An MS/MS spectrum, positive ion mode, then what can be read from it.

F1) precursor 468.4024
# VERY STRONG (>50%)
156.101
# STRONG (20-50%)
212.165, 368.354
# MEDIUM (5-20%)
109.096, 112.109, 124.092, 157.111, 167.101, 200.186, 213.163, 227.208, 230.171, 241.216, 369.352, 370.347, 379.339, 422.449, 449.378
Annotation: Ion formula probably C28H54NO4+. Retention time: 9.5 min.
Annotated peaks: 156.101 = C8H14NO2+; 212.165 = C12H22NO2+; 213.163 = C16H21+; 241.216 = C15H29O2+; 368.354 = C23H46NO2+; 369.352 = C27H45+; 370.347 = C26H44N+

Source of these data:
Organism or sample type: Homo sapiens
MS platform: maXis
Study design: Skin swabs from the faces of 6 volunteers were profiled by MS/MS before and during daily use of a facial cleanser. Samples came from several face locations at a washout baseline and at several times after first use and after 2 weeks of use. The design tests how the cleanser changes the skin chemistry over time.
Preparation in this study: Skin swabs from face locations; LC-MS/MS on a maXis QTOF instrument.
Time: day 1, 8 hours after first use
Material: facial skin swab
Treatment: Colgate facial cleanser
Dataset: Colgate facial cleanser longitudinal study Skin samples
Tags: Facial cleanser, skin, temporal
